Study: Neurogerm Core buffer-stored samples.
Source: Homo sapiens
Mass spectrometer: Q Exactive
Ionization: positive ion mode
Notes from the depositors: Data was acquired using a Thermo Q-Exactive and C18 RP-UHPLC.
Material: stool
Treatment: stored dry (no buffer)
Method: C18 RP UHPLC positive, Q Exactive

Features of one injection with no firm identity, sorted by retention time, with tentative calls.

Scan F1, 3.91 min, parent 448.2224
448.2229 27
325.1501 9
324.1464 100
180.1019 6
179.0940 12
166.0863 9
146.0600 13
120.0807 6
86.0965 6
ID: Small ions: 120.0807 C8H10N+, 86.0965 C5H12N+. Tentative formulas, best first: C26H30N3O4+ (score 0.48, explains 87%). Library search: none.

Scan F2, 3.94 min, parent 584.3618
295.2263 38 C18H31O3+
277.2158 100 C18H29O2+
249.1100 38
213.1483 34 C12H21O3+
195.1378 90 C12H19O2+
189.1118 33 C9H17O4+
180.1017 89 C10H14NO2+
179.1435 24 C12H19O+
177.1272 42 C12H17O+
173.1173 30 C9H17O3+
166.0860 27 C9H12NO2+
163.0603 58 C6H11O5+
159.1169 32 C12H15+
151.1120 28 C10H15O+
149.1327 32 C11H17+
145.0496 58 C6H9O4+
127.0391 42 C6H7O3+
125.0961 24 C8H13O+
124.0755 33
123.1168 30 C9H15+
99.0805 23 C6H11O+
97.0283 35 C5H5O2+
93.0546 82 C3H9O3+
91.0389 36 C3H7O3+
85.0285 58 C4H5O2+
81.0700 45 C6H9+
75.0442 29 C3H7O2+
57.0339 25 C3H5O+
ID: Best ion formula, uncertain: C27H54NO12+.

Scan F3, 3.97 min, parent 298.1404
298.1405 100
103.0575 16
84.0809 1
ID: Best ion formula, uncertain: C16H21NNaO3+. This ion alone may not settle the call.

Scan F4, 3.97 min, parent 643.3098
643.3073 8 C34H44N4NaO7+ precursor
396.1596 8
395.1577 100
360.1705 6
359.1674 9 C16H24N4NaO4+
351.1678 31
333.1577 11 C19H22N2NaO2+
328.1985 19
327.1955 41 C21H27O3+
303.1704 10
180.1019 37 C10H14NO2+
166.0864 10 C9H12NO2+
164.0715 5 C9H10NO2+
124.0758 14 C7H10NO+
84.0808 7 C5H10N+
70.0654 9 C4H8N+
ID: Best ion formula, uncertain: C34H44N4NaO7+. This ion alone may not settle the call.

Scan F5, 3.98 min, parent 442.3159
389.2678 15 C24H37O4+ (2 H2O + NH3 lost)
372.2612 14
371.2579 92 C24H35O3+ (H9NO3 lost)
354.2504 16
353.2476 100 C24H33O2+ (H11NO4 lost)
335.2361 24
318.1323 18
317.1485 11
225.1626 7 C17H21+
180.1020 26 C10H14NO2+
175.1119 10 C12H15O+
166.0861 25 C9H12NO2+
159.1167 13 C12H15+
157.1008 12 C12H13+
147.1164 12 C11H15+
145.1012 11 C11H13+
133.1008 10 C10H13+
124.0755 37
123.0802 10 C8H11O+
105.0695 11 C8H9+
95.0854 15 C7H11+
95.0490 21 C6H7O+
93.0699 14 C7H9+
86.0964 11
84.0811 21
81.0699 18 C6H9+
81.0335 10 C5H5O+
70.0655 19
ID: Best ion formula, uncertain: C24H44NO6+.

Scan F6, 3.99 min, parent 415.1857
291.1060 11
290.1303 4
290.1017 100 C15H16NO5+
289.1549 7 C16H21N2O3+
289.1215 10 C20H17O2+
180.1023 9 C10H14NO2+
166.0862 6 C9H12NO2+
124.0757 15 C7H10NO+
86.0965 4 C5H12N+
84.0809 5 C5H10N+
ID: Best ion formula, uncertain: C22H27N2O6+.

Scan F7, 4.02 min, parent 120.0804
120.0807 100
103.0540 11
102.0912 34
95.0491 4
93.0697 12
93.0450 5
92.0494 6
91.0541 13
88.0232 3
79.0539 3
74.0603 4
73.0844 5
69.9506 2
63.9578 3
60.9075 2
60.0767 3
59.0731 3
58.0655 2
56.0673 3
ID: Best ion formula, uncertain: C8H10N+. Possibly formed in the source.

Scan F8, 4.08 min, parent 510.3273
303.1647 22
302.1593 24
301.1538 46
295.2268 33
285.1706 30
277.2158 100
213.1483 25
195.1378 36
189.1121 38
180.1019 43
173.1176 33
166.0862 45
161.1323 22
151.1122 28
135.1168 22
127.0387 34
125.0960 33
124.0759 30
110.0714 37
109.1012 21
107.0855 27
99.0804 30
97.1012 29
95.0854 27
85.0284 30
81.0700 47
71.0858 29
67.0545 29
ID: Small ions: 173.1176 C9H17O3+, 161.1323 C12H17+, 151.1122 C10H15O+, 135.1168 C10H15+, 125.0960 C8H13O+, 124.0759 C7H10NO+, 109.1012 C8H13+, 107.0855 C8H11+, 99.0804 C6H11O+, 97.1012 C7H13+, 95.0854 C7H11+, 85.0284 C4H5O2+, 81.0700 C6H9+, 71.0858 C5H11+, 67.0545 C5H7+. No confident formula. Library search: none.

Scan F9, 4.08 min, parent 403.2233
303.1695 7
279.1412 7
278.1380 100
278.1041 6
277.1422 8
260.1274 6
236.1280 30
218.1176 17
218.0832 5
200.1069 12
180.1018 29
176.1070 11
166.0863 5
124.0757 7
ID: Small ions: 124.0757 C7H10NO+. Tentative formulas, best first: C22H31N2O5+ (score 0.20, explains 89%). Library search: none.

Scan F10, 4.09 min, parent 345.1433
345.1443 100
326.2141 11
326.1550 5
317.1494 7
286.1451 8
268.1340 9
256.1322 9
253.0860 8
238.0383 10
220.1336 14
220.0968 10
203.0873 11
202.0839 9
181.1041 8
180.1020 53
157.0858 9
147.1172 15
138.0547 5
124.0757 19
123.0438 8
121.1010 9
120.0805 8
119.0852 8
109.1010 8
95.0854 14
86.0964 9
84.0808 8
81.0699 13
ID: Precursor loses CO to 317.1494. Small ions: 147.1172 C11H15+, 124.0757 C7H10NO+, 121.1010 C9H13+, 120.0805 C8H10N+, 119.0852 C9H11+, 109.1010 C8H13+, 95.0854 C7H11+, 86.0964 C5H12N+, 84.0808 C5H10N+, 81.0699 C6H9+. Tentative formulas, best first: C18H21N2O5+ (score 0.28, explains 86%). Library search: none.

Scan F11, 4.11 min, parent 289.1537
289.1535 13 C16H21N2O3+ precursor
255.1593 45
243.1494 15 C15H19N2O+ (CH2O2 lost)
243.1144 7
237.1482 17
235.1692 8
229.1332 5 C14H17N2O+ (C2H4O2 lost)
205.0972 37 C11H13N2O2+ (C5H8O lost)
188.0706 100 C11H10NO2+
176.0790 5
175.0754 4 C11H11O2+
167.1433 11
166.0863 5 C9H12NO2+
164.0705 9 C9H10NO2+
159.0918 44 C10H11N2+
146.0600 17 C9H8NO+
144.0805 9 C10H10N+
132.0807 5 C9H10N+
130.0653 12 C9H8N+
124.0755 4 C7H10NO+
119.0857 8 C9H11+
107.0856 5 C8H11+
95.0856 9 C7H11+
95.0492 5 C6H7O+
85.0649 5 C5H9O+
81.0701 10 C6H9+
56.9652 8
ID: Likely Trp-C5:0, CCCCC(=O)NC(Cc1c[nH]c2ccccc12)C(=O)O or a close isomer (C16H20N2O3, [M+H]+).
Ranked candidates for C16H20N2O3 [M+H]+: Trp-C5:0, CCCCC(=O)NC(Cc1c[nH]c2ccccc12)C(=O)O, p=0.20; 3-(1H-indol-3-yl)-2-(3-methylbutanoylamino)propanoic acid, CC(C)CC(=O)NC(Cc1c[nH]c2ccccc12)C(=O)O (in silico), p=0.08; N-(2-methylbutanoyl)-tryptophan, CCC(C)C(=O)NC(Cc1c[nH]c2ccccc12)C(=O)O, p=0.04; other, p=0.68

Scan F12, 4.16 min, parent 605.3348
605.3339 8 C34H45N4O6+ precursor
358.1846 11
357.1809 100 C20H25N2O4+
301.1535 7 C17H21N2O3+
180.1018 16 C10H14NO2+
ID: C34H45N4O6+; most likely C34H44N4O6 as [M+H]+. No structure assigned. Class: Tetrapyrroles and derivatives.
Ranked candidates for C34H44N4O6 [M+H]+: C=CC1=C(C)C(Cc2[nH]c(CC3N=C(CC4NC(=O)C(C)C4=CC)C(C)=C3CCC(=O)O)c(CCC(=O)OC)c2C)NC1=O, p=0.14; other, p=0.86

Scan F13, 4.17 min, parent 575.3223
575.3243 13 C33H43N4O5+ precursor
544.2999 8
543.2960 44 C32H39N4O4+ (CH4O lost)
420.2249 15
419.2199 100
418.2126 29 C25H28N3O3+
404.1965 19 C24H26N3O3+
329.1850 37 C19H25N2O3+
303.1693 6 C17H23N2O3+
298.1650 21
297.1589 94 C18H21N2O2+
296.1514 6
271.1438 37 C16H19N2O2+
180.1019 23 C10H14NO2+
166.0862 8 C9H12NO2+
124.0756 9 C7H10NO+
112.0756 5 C6H10NO+
86.0966 7 C5H12N+
84.0808 7 C5H10N+
70.0654 5 C4H8N+
ID: Best ion formula, uncertain: C33H43N4O5+.

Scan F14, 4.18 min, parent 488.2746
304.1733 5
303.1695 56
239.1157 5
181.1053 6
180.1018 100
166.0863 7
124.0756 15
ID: Small ions: 124.0756 C7H10NO+. Tentative formulas, best first: C26H38N3O6+ (score 0.23, explains 95%). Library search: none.

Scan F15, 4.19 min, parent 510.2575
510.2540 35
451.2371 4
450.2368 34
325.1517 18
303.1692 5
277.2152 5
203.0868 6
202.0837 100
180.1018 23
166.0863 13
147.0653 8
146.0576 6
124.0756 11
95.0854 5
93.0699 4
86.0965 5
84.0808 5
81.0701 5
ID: Precursor loses C2H4O2 to 450.2368. Small ions: 124.0756 C7H10NO+, 86.0965 C5H12N+, 84.0808 C5H10N+. No confident formula. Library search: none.

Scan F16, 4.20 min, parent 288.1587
288.1584 100 C17H22NO3+ precursor
235.1689 4
229.1332 4
219.0766 2
217.0863 2 C13H13O3+ (C4H9N lost)
199.0749 2 C13H11O2+ (C4H11NO lost)
171.0799 2 C12H11O+
166.1220 5 C10H16NO+
166.0863 2 C9H12NO2+
165.1147 21 C10H15NO+•
150.0911 2 C9H12NO+
149.0595 4 C9H9O2+
124.0753 6 C7H10NO+
123.0439 22 C7H7O2+
121.1013 2 C9H13+
107.0852 4 C8H11+
98.0600 38 C5H8NO+
95.0854 2 C7H11+
93.0697 4 C7H9+
90.9765 2
81.0699 4 C6H9+
72.0810 14 C4H10N+
70.0653 4 C4H8N+
ID: C17H22NO3+; most likely C17H21NO3 as [M+H]+. No structure assigned.
Ranked candidates for C17H21NO3 [M+H]+: O=C(C=CC=CCCc1ccc(O)c(O)c1)N1CCCC1 (in silico), p=0.18; other, p=0.82

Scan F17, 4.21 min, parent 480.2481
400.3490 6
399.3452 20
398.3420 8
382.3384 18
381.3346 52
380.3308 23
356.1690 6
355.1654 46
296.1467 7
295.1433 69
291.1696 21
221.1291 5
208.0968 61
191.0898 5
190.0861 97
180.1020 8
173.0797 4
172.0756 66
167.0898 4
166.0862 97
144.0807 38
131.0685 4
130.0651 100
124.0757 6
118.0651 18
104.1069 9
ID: Small ions: 144.0807 C10H10N+, 130.0651 C9H8N+, 124.0757 C7H10NO+, 118.0651 C8H8N+, 104.1069 C5H14NO+. Tentative formulas, best first: C27H34N3O5+ (score 0.13, explains 72%). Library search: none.

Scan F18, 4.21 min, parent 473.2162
473.2169 16 C26H33O8+ precursor
367.1901 16 C23H27O4+
349.1805 21 C23H25O3+
348.1432 22
303.1708 16
235.1121 16 C17H15O+
199.1116 25 C14H15O+
185.0960 40 C13H13O+
180.1021 36
177.0911 18 C11H13O2+
173.0963 17 C12H13O+
171.0804 18 C12H11O+
166.0863 24
159.0805 18 C11H11O+
157.1010 22 C12H13+
151.0753 17 C9H11O2+
145.1012 16 C11H13+
124.0755 21
123.0803 19 C8H11O+
121.0647 21 C8H9O+
119.0856 17 C9H11+
109.0647 16 C7H9O+
107.0855 18 C8H11+
107.0491 17 C7H7O+
95.0854 25 C7H11+
95.0491 100 C6H7O+
93.0699 16 C7H9+
81.0336 41 C5H5O+
ID: C26H33O8+; most likely C26H32O8 as [M+H]+. No structure assigned.
Ranked candidates for C26H32O8 [M+H]+: deoxylimonoic acid, CC1=C2CC(=O)OC(c3ccoc3)C2(C)CCC1C12COC(=O)CC1OC(C)(C)C2CC(=O)O, p=0.26; C=C1C2CCC3(C)C(c4ccoc4)OC(=O)CC13OC1CC(=O)OC(C)(C)C(C(=O)OC)C12C, p=0.06; CC1(C)OC2CC(=O)OCC23C1CC(=O)C1(C)C3CCC2(C)C(c3ccoc3)OC(=O)CC21O, p=0.04; C=C1C2CCC3(C)C(c4ccoc4)OC(=O)CC13OC1CC(=O)C(C)(C)C(C(O)C(=O)O)C12C, p=0.04; other, p=0.60

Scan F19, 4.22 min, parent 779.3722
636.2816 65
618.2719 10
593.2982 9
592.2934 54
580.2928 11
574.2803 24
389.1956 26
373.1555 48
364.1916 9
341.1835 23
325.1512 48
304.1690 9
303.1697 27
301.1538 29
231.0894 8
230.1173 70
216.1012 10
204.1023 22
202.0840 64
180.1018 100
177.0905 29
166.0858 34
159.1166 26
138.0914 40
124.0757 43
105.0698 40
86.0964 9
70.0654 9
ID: Small ions: 159.1166 C12H15+, 138.0914 C8H12NO+, 124.0757 C7H10NO+, 105.0698 C8H9+, 86.0964 C5H12N+, 70.0654 C4H8N+. No confident formula. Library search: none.
